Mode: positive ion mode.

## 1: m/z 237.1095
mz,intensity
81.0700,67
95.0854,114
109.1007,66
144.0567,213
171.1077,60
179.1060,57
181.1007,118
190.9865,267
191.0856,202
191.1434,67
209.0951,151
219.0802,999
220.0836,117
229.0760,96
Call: Tentative composition C11H18NaO4+. May be an in-source fragment. Much of the strong signal is not assigned to this ion. tR 4.7 min.

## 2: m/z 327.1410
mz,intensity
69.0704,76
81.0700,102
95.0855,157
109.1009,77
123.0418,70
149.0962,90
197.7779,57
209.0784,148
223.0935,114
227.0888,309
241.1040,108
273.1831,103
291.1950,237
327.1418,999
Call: Low-mass fragments fit 149.0962 C10H13O+, 109.1009 C8H13+, 95.0855 C7H11+, 81.0700 C6H9+. tR 3.9 min.

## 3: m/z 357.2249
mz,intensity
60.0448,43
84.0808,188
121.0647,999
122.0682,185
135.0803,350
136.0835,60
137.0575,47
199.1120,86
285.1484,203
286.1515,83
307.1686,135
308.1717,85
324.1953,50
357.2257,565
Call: Tentative composition C22H30NO3+. The selected precursor is its M+1 isotope peak. Estimated probability 0.88. tR 4.8 min.

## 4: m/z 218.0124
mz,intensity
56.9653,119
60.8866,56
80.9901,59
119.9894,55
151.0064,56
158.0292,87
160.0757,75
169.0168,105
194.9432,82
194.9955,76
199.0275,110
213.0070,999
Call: Likely metal adduct ion. Estimated probability 0.56. tR 1.7 min.

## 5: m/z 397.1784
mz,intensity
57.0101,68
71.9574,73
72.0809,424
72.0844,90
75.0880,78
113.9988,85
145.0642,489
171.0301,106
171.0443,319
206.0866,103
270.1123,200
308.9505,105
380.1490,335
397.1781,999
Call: Low-mass fragments fit 145.0642 C10H9O+, 72.0809 C4H10N+. tR 2.7 min.

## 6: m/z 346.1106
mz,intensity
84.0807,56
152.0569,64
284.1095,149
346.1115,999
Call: Tentative composition C12H21NNaO9+. Another ion of the same compound would help confirm this. Estimated probability 0.53. tR 0.4 min.
Peak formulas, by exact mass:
346.1115 C12H21NNaO9+ precursor
284.1095 C11H19NNaO6+ (CH2O3 lost)
84.0807 C5H10N+

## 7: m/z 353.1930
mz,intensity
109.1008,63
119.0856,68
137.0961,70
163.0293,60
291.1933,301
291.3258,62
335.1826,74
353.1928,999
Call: Tentative composition C17H30NaO6+. Estimated probability 0.86. tR 3.7 min.
Peak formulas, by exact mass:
353.1928 C17H30NaO6+ precursor
335.1826 C17H28NaO5+ (H2O lost)
291.1933 C16H28NaO3+ (CH2O3 lost)
137.0961 C9H13O+
119.0856 C9H11+
109.1008 C8H13+

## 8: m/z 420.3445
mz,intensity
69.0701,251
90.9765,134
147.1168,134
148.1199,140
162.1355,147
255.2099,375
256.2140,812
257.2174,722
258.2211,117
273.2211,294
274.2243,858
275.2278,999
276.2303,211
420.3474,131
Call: Low-mass fragments fit 147.1168 C11H15+, 69.0701 C5H9+. tR 8.3 min.

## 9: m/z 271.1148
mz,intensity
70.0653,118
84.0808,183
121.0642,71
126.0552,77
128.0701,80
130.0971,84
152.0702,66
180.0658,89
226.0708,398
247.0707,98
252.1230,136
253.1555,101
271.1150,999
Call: Precursor loses C2H8NO4P to 130.0971. Low-mass fragments fit 152.0702 C8H10NO2+, 130.0971 C5H12N3O+, 128.0701 C6H10NO2+, 121.0642 C8H9O+, 84.0808 C5H10N+, 70.0653 C4H8N+. tR 0.5 min.

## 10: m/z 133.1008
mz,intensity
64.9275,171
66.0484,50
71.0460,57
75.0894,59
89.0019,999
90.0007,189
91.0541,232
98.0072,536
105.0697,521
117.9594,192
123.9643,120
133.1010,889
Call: Ion formula C10H13+; adduct and structure open. Much of the strong signal is not assigned to this ion. tR 8.3 min.

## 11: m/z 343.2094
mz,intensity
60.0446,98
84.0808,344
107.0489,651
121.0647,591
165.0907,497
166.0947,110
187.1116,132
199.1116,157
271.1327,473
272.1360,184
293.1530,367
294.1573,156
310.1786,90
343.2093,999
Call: Tentative composition C21H28NO3+. The selected precursor is its M+1 isotope peak. Estimated probability 0.56. tR 4.1 min.

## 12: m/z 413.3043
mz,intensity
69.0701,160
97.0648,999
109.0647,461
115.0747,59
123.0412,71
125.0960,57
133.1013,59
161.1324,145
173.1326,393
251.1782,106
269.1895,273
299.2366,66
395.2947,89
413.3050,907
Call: Likely formula C27H40O3 ([M+H]+, ion C27H41O3+). Class: Steroids and steroid derivatives. This scan alone may not settle the call. Estimated probability 0.91. tR 8.1 min.
Peak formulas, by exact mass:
413.3050 C27H41O3+ precursor
395.2947 C27H39O2+ (H2O lost)
299.2366 C21H31O+ (C6H10O2 lost)
269.1895 C19H25O+ (C8H16O2 lost)
173.1326 C13H17+
161.1324 C12H17+
133.1013 C10H13+
125.0960 C8H13O+
115.0747 C6H11O2+
109.0647 C7H9O+
97.0648 C6H9O+
69.0701 C5H9+

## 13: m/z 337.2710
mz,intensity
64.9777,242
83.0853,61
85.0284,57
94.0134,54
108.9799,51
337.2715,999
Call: Low-mass fragments fit 85.0284 C4H5O2+, 83.0853 C6H11+. tR 7.8 min.

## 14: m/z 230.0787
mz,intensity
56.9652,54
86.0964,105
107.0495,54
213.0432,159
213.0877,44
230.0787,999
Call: Tentative composition C11H13NNaO3+. Another ion of the same compound would help confirm this. tR 2.7 min.

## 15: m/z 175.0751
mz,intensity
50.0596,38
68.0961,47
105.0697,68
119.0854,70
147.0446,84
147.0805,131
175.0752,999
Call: Likely formula C11H10O2 ([M+H]+, ion C11H11O2+). Estimated probability 0.73. tR 2.2 min.
Candidates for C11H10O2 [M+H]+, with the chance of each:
7-methyl-1-oxo-2,3-dihydroindene-4-carbaldehyde, Cc1ccc(C=O)c2c1C(=O)CC2 0.14
4-(2-methylprop-2-enoyl)benzaldehyde, C=C(C)C(=O)c1ccc(C=O)cc1 0.04
2-ethynyl-3,5,6-trimethylcyclohexa-2,5-diene-1,4-dione, C#CC1=C(C)C(=O)C(C)=C(C)C1=O 0.04
7-prop-2-enyl-3H-1-benzofuran-2-one, C=CCc1cccc2c1OC(=O)C2 0.03
not listed 0.75
Peak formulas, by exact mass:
175.0752 C11H11O2+ precursor
147.0805 C10H11O+ (CO lost)
147.0446 C9H7O2+ (C2H4 lost)
119.0854 C9H11+ (C2O2 lost)
105.0697 C8H9+ (C3H2O2 lost)

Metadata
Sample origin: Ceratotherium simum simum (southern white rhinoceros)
Mass spectrometer: Q Exactive
Preparation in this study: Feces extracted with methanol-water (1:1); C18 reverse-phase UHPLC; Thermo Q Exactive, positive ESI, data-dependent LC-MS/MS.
Material: feces
Sex: male
Extract: methanol-water (1:1)
Health: healthy
Method: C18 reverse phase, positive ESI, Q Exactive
Title: SD Zoo - Rhino fecal samples 2019
Keywords: Rhino, fecal
